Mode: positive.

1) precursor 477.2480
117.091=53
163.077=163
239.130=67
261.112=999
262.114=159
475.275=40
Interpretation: Composition C26H37O8+; not identified further. A better scan would help confirm this. Confidence 0.90. RT = 3.6 min.
Peaks: m/z 117.091 C6H13O2+; m/z 261.112 C15H17O4+
Ranked candidates for C13H18O4 [2M+H]+: 1-(2-hydroxypropoxy)propan-2-yl benzoate, CC(O)COCC(C)OC(=O)c1ccccc1 (27%); 3-(3-hydroxypropoxy)propyl benzoate, O=C(OCCCOCCCO)c1ccccc1 (10%); 1-(1-hydroxypropan-2-yloxy)propan-2-yl benzoate, CC(CO)OCC(C)OC(=O)c1ccccc1 (6%); 2-(2-hydroxypropoxy)propyl benzoate, CC(O)COC(C)COC(=O)c1ccccc1 (5%); other (52%)

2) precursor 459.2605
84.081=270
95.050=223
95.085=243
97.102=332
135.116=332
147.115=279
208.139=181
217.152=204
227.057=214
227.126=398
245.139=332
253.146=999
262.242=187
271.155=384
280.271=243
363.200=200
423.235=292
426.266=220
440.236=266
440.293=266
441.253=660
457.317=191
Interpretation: Small ions: 135.116 C10H15+, 97.102 C7H13+, 95.050 C6H7O+, 84.081 C5H10N+. Often a marker: 84.081 (lysine or pipecolate immonium); isomers are possible. Candidate ion formulas, none certain: C24H35N4O5+ 0.34. RT = 4.0 min

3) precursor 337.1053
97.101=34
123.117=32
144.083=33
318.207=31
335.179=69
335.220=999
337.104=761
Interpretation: Tentative composition C18H18NaO5+. This ion alone may not settle the call. Much of the strong signal is not assigned to this ion. RT = 4.6 min

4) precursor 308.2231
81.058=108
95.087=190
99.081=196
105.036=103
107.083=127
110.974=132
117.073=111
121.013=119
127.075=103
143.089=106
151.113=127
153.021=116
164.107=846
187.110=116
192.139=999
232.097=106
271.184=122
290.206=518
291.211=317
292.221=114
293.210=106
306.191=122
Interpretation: Tentative composition C18H30NO3+. RT = 5.0 min

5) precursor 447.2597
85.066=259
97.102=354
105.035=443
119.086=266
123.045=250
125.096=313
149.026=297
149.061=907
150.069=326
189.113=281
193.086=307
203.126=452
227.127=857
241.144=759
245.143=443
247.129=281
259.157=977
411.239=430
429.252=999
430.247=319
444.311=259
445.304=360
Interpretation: Neutral losses: 2 H2O to 411.239. Small ions: 119.086 C9H11+, 97.102 C7H13+. RT = 3.9 min

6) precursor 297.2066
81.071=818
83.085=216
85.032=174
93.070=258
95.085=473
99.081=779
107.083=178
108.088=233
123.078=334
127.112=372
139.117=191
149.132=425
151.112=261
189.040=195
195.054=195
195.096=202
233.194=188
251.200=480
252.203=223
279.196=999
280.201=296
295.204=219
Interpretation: Composition C17H29O4+; not identified further. Much of the strong signal is not assigned to this ion. RT = 4.2 min

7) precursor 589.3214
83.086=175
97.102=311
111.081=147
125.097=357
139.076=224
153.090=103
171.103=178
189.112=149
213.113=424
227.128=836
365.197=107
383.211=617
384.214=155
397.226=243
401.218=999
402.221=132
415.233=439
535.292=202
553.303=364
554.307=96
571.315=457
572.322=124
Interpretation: Tentative composition C29H49O12+. RT = 4.3 min.
Peaks: m/z 83.086 C6H11+; m/z 97.102 C7H13+; m/z 111.081 C7H11O+; m/z 125.097 C8H13O+; m/z 139.076 C8H11O2+; m/z 171.103 C9H15O3+; m/z 189.112 C9H17O4+; m/z 213.113 C11H17O4+; m/z 227.128 C12H19O4+; m/z 365.197 C20H29O6+; m/z 401.218 C20H33O8+ (C9H16O4 lost); m/z 415.233 C21H35O8+ (C8H14O4 lost); m/z 535.292 C29H43O9+ (3 H2O lost); m/z 553.303 C29H45O10+ (2 H2O lost); m/z 571.315 C29H47O11+ (H2O lost); m/z 572.322 C29H48O11+•

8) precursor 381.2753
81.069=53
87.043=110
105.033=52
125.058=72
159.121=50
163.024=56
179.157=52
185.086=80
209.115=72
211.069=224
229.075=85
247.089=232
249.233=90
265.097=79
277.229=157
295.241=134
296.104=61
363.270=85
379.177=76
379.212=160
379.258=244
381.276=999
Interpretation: Tentative composition C21H37N2O4+. RT = 3.4 min

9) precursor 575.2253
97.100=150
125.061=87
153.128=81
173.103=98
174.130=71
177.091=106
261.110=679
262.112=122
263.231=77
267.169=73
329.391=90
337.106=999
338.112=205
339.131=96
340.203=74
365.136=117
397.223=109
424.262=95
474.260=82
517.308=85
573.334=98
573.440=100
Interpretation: Small ions: 173.103 C6H13N4O2+, 153.128 C10H17O+, 125.061 C7H9O2+. RT = 5.0 min

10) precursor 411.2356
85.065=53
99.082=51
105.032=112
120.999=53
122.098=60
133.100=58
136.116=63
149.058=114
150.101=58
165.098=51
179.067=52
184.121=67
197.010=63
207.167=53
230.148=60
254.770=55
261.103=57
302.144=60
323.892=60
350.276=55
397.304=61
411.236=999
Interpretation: Tentative composition C20H36NaO7+. This ion alone may not settle the call. RT = 4.9 min

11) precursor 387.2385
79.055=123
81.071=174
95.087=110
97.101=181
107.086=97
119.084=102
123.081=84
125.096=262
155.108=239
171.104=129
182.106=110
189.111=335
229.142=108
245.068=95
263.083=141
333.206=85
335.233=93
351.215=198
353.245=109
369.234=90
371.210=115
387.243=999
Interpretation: Neutral losses: 3 H2O to 333.206. Small ions: 155.108 C9H15O2+, 123.081 C8H11O+, 107.086 C8H11+, 97.101 C7H13+, 81.071 C6H9+, 79.055 C6H7+. RT = 3.5 min

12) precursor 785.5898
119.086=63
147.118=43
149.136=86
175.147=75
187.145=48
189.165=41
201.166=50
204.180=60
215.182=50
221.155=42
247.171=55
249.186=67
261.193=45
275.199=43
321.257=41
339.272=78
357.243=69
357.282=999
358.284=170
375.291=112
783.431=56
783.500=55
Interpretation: Composition C48H81O8+; not identified further. A better scan would help confirm this. RT = 4.7 min

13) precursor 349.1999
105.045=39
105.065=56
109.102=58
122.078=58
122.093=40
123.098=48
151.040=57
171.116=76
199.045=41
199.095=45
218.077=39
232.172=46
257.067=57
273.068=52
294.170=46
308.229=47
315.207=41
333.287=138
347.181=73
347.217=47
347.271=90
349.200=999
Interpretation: Composition C18H30NaO5+; not identified further. This ion alone may not settle the call. RT = 4.1 min

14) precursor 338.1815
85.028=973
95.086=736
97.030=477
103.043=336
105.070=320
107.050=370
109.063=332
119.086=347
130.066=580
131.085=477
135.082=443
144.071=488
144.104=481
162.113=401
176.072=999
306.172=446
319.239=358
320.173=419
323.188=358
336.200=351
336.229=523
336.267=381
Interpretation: Small ions: 162.113 C7H16NO3+, 119.086 C9H11+, 107.050 C7H7O+, 105.070 C8H9+, 95.086 C7H11+, 85.028 C4H5O2+. RT = 3.3 min

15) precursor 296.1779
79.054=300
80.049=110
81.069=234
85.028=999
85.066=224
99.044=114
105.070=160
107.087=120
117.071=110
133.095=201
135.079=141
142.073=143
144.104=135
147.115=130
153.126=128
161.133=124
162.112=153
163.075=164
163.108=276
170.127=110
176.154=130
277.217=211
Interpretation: Small ions: 161.133 C12H17+, 105.070 C8H9+, 85.028 C4H5O2+, 81.069 C6H9+, 80.049 C5H6N+, 79.054 C6H7+. RT = 4.0 min

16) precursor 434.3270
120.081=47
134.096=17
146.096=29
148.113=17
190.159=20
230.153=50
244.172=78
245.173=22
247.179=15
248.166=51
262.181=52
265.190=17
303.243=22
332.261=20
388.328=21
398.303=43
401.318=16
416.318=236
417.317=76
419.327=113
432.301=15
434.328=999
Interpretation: C26H44NO4+; most likely C26H43NO4 as [M+H]+. No structure assigned. Confidence 0.78. RT = 3.8 min.
Peaks: m/z 120.081 C8H10N+; m/z 134.096 C9H12N+; m/z 146.096 C10H12N+; m/z 190.159 C13H20N+; m/z 248.166 C15H22NO2+ (C11H22O2 lost); m/z 262.181 C16H24NO2+ (C10H20O2 lost); m/z 416.318 C26H42NO3+ (H2O lost); m/z 434.328 C26H44NO4+ precursor

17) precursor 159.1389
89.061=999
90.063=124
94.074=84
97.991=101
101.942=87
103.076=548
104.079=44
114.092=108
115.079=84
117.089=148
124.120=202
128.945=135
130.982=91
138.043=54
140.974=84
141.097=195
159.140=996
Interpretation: Neutral losses: C4H8 to 103.076. Small ions: 114.092 C6H12NO+, 103.076 C5H11O2+. RT = 4.4 min

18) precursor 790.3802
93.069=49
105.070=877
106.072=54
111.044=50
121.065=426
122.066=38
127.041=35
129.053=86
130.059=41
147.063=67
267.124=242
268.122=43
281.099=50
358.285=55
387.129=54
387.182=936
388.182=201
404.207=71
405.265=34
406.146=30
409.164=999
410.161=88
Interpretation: Tentative composition C44H56NO12+. This ion alone may not settle the call. Confidence 0.66. RT = 4.1 min.
Peaks: m/z 93.069 C7H9+; m/z 105.070 C8H9+; m/z 111.044 C6H7O2+; m/z 121.065 C8H9O+; m/z 267.124 C14H19O5+; m/z 387.129 C17H23O10+; m/z 387.182 C22H27O6+; m/z 388.182 C14H30NO11+; m/z 404.207 C22H30NO6+; m/z 409.164 C24H25O6+; m/z 410.161 C23H24NO6+

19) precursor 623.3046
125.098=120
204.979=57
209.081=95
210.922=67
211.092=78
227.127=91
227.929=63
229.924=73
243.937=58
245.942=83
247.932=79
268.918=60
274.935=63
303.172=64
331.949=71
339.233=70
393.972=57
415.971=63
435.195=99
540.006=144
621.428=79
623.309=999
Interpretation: Tentative composition C30H48NaO12+. This ion alone may not settle the call. RT = 4.4 min

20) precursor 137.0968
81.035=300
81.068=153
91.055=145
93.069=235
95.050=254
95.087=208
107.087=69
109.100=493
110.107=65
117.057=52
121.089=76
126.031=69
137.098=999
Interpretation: Neutral losses: C2H2O to 95.087, C3H6 to 95.050, C2H6O to 91.055, C4H8 to 81.035. Small ions: 95.050 C6H7O+, 91.055 C7H7+. Often a marker: 91.055 (benzyl or tropylium); isomers are possible. RT = 3.8 min

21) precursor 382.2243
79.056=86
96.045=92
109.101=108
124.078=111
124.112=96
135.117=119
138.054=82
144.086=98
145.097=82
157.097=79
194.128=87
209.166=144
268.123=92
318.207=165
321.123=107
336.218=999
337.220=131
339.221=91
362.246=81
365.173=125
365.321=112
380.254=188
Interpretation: Tentative composition C20H32NO6+. Confidence 0.86. RT = 4.2 min.
Peaks: m/z 96.045 C5H6NO+; m/z 109.101 C8H13+; m/z 124.112 C8H14N+; m/z 135.117 C10H15+; m/z 318.207 C19H28NO3+ (CH2O2 + H2O lost); m/z 336.218 C19H30NO4+ (CH2O2 lost)

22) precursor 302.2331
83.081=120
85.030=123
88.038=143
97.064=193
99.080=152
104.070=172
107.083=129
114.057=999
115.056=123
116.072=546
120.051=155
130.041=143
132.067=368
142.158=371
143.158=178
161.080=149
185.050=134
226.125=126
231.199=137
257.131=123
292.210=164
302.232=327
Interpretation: Tentative composition C16H32NO4+. A better scan would help confirm this. Much of the strong signal is not assigned to this ion. RT = 4.6 min

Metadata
Source: Homo sapiens
MS platform: maXis
Material: stool
Clinical group: born by C-section
Extract: 90% EtOH
Treatment: antibiotic use within <6 months
Project: CMI - UVA Fecal Metabolomics Longitudinal Dataset
Keywords: CMI, GNPS, Fecal, Metabolomics
